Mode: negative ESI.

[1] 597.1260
major (> 30 %) | 109.0295 [C6H5O2-] / 145.0296 [C9H5O2-] / 153.0195 [C7H5O4-] / 195.0301 [C9H7O5-] / 597.1259 [precursor]
moderate (10–30 %) | 59.0138 [C2H3O2-] / 117.0350 [C8H5O-] / 119.0502 [C8H7O-] / 152.0120 [C7H4O4-•] / 163.0400 [C9H7O3-] / 187.0399 [C11H7O3-] / 255.0520 [C11H11O7-] / 401.0890 [C20H17O9- loss of C9H8O5]
minor (≤ 10 %) | 71.0139 [C3H3O2-] / 159.0448 [C10H7O2-] / 161.0242 [C9H5O3-] / 297.0624 [C13H13O8-] / 375.2779
Result: Likely formula C29H26O14 ([M-H]-, ion C29H25O14-). CE 27.5.

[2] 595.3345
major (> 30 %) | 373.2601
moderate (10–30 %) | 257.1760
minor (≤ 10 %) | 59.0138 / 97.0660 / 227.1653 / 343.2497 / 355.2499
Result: Formula candidates: C28H51O13-, score 0.72; C29H47N4O9-, score 0.16. Under C28H51O13-: fragment formulas: 373.2601 C20H37O6-, 355.2499 C20H35O5-, 343.2497 C19H35O5-, 257.1760 C14H25O4-, 227.1653 C13H23O3-, 97.0660 C6H9O-, 59.0138 C2H3O2-. CE 27.5.

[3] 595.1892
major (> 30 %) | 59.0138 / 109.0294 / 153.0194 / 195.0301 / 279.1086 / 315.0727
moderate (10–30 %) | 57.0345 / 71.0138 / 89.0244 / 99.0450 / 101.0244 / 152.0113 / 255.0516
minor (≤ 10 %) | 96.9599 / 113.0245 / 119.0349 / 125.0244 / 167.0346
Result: Formula candidates: C24H35O17-, score 0.68. Under C24H35O17-: fragment formulas: 315.0727 C13H15O9-, 279.1086 C11H19O8-, 255.0516 C11H11O7-, 195.0301 C9H7O5-, 167.0346 C8H7O4-, 153.0194 C7H5O4-, 125.0244 C6H5O3-, 119.0349 C4H7O4-, 113.0245 C5H5O3-, 109.0294 C6H5O2-, 101.0244 C4H5O3-, 99.0450 C5H7O2-, 89.0244 C3H5O3-, 71.0138 C3H3O2-, 59.0138 C2H3O2-, 57.0345 C3H5O-. CE 27.5.

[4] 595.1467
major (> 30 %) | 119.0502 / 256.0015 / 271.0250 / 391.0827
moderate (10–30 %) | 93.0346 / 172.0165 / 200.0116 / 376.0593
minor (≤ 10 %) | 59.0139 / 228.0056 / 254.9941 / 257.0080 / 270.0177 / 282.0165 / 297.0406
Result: By mass alone: 93.0346 C6H5O-, 59.0139 C2H3O2-. Commonly read as 93.0346 (phenolate), though other structures fit. Formula candidates: C31H23N4O9-, score 0.12. CE 27.5.

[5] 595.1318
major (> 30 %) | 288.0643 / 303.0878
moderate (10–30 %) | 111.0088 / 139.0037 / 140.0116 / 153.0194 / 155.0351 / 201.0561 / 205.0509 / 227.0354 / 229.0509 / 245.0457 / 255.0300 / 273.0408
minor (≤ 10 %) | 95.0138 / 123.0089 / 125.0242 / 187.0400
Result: Formula candidates: C26H27O16-, score 0.60. If right, neutral C26H28O16, [M-H]-. Under C26H27O16-: assigned ions: 303.0878 C16H15O6-, 273.0408 C14H9O6-, 245.0457 C13H9O5-, 229.0509 C13H9O4-, 227.0354 C13H7O4-, 205.0509 C11H9O4-, 201.0561 C12H9O3-, 187.0400 C11H7O3-, 155.0351 C7H7O4-, 153.0194 C7H5O4-, 125.0242 C6H5O3-, 111.0088 C5H3O3-, 95.0138 C5H3O2-. CE 27.5.

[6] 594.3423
major (> 30 %) | 295.2279 [C18H31O3-] / 520.3049 [C25H47NO8P- loss of C3H6O2]
moderate (10–30 %) | 59.0138 [C2H3O2-] / 78.9589 [O3P-] / 195.1393 [C12H19O2-] / 277.2180 [C18H29O2-]
Result: Tentatively the lipid LPC 18:2;O (C26H50NO8P, [M+CH3COO]-). CE 27.5.

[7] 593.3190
major (> 30 %) | 59.0139 [C2H3O2-] / 71.0139 [C3H3O2-] / 73.0294 [C3H5O2-] / 101.0244 [C4H5O3-]
minor (≤ 10 %) | 62.0055 / 75.0674 / 83.0139 [C4H3O2-] / 89.0244 [C3H5O3-] / 113.0244 [C5H5O3-] / 131.0350 / 140.1118 / 161.0456 [C6H9O5-] / 184.7865 / 344.7311
Result: Tentative composition C28H49O13-. CE 27.5.

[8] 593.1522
major (> 30 %) | 241.0509 [C14H9O4-] / 297.0405 [C16H9O6-] / 315.0877 [C17H15O6-] / 327.0876 [C18H15O6-] / 369.0984 [C20H17O7-]
moderate (10–30 %) | 59.0139 [C2H3O2-] / 161.0244 [C9H5O3-] / 213.0558 [C13H9O3-] / 225.0561 [C14H9O3-] / 253.0504 [C15H9O4-] / 256.0745 [C15H12O4-•] / 269.0463 [C15H9O5-] / 296.0687 [C17H12O5-•] / 300.0641 [C16H12O6-•] / 311.0562 [C17H11O6-] / 312.0643 [C17H12O6-•] / 345.0974 [C18H17O7-] / 357.0988 [C19H17O7-]
Result: Tentative composition C27H29O15-. CE 27.5.

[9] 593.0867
major (> 30 %) | 59.0139 [C2H3O2-] / 119.0502 [C8H7O-] / 123.0453 [C7H7O2-] / 125.0244 [C6H5O3-] / 167.0350 [C8H7O4-] / 269.0096 / 311.0204 / 389.0667 [C22H13O7-] / 557.1086 [C30H21O11- loss of HCl]
moderate (10–30 %) | 57.0346 [C3H5O-] / 83.0139 [C4H3O2-] / 133.0295 [C8H5O2-] / 151.0039 / 201.0198 / 243.0299 [C13H7O5-] / 267.0297 / 285.0399 [C15H9O6-] / 431.0771 [C24H15O8- loss of C6H7ClO3]
Result: Tentatively Garcinia biflavonoid 1, O=C1c2c(O)cc(O)c(C3C(=O)c4c(O)cc(O)cc4OC3c3ccc(O)cc3)c2OC(c2ccc(O)cc2)C1O or a related isomer (C30H22O11, [M+Cl]-). CE 27.5.
Structure candidates for C30H22O11 [M+Cl]-, most likely first: O=C1CC(c2ccc(O)c(O)c2)Oc2c1c(O)cc(O)c2C1C(=O)c2c(O)cc(O)cc2OC1c1ccc(O)cc1 (14%); Garcinia biflavonoid 1, O=C1c2c(O)cc(O)c(C3C(=O)c4c(O)cc(O)cc4OC3c3ccc(O)cc3)c2OC(c2ccc(O)cc2)C1O (8%); O=C1CC(c2ccc(O)cc2)Oc2c1c(O)cc(O)c2C1C(=O)c2c(O)cc(O)cc2OC1c1ccc(O)c(O)c1 (6%); not listed (72%)

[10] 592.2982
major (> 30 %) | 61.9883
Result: Unknown. CE 27.5.

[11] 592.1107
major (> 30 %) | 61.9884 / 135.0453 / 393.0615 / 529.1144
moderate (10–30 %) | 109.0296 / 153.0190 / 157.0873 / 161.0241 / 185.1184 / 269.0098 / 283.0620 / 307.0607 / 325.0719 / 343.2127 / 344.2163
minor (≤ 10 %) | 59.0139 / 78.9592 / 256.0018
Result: By mass alone: 157.0873 C8H13O3-, 109.0296 C6H5O2-, 59.0139 C2H3O2-. CE 27.5.

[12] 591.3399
major (> 30 %) | 59.0138 [C2H3O2-]
moderate (10–30 %) | 71.0139 [C3H3O2-] / 73.0295 [C3H5O2-] / 85.0297 [C4H5O2-] / 89.0243 [C3H5O3-] / 101.0245 [C4H5O3-] / 113.0245 [C5H5O3-] / 487.3279 [C26H47O8- loss of C3H4O4]
minor (≤ 10 %) | 109.0297 [C6H5O2-] / 133.0298 [C8H5O2-] / 161.0244 [C9H5O3-] / 161.0458 [C6H9O5-] / 195.0508 [C6H11O7-] / 505.3418
Result: Likely formula C29H52O12 ([M-H]-, ion C29H51O12-). CE 27.5.

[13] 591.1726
major (> 30 %) | 109.0295 [C6H5O2-] / 145.0296 [C9H5O2-] / 153.0194 [C7H5O4-] / 187.0399 [C11H7O3-] / 195.0299 [C9H7O5-] / 255.0512 [C11H11O7-] / 401.0881 [C20H17O9- loss of C8H14O5]
moderate (10–30 %) | 117.0347 [C8H5O-] / 119.0501 [C8H7O-] / 152.0117 [C7H4O4-•] / 159.0452 [C10H7O2-] / 163.0398 [C9H7O3-] / 461.1094 [C22H21O11- loss of C6H10O3]
minor (≤ 10 %) | 59.0138 [C2H3O2-] / 161.0240 [C9H5O3-] / 225.0405 [C10H9O6-] / 229.0509 [C13H9O4-] / 383.0780 [C20H15O8-]
Result: Likely formula C28H32O14 ([M-H]-, ion C28H31O14-). CE 27.5.

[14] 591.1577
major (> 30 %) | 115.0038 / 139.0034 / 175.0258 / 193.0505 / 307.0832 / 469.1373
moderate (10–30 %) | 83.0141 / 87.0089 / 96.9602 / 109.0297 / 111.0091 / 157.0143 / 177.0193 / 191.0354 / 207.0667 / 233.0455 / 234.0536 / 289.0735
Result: By mass alone: 157.0143 C6H5O5-, 115.0038 C4H3O4-, 111.0091 C5H3O3-, 109.0297 C6H5O2-, 87.0089 C3H3O3-, 83.0141 C4H3O2-. CE 27.5.

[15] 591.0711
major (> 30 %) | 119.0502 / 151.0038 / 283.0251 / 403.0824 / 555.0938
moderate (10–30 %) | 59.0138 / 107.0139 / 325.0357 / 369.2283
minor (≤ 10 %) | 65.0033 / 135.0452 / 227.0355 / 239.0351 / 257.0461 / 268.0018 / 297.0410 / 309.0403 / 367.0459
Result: Losses from the precursor: HCl to 555.0938. By mass alone: 59.0138 C2H3O2-. CE 27.5.

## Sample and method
Study organism: Alsophila spinulosa
Acquired on: Q Exactive
Project: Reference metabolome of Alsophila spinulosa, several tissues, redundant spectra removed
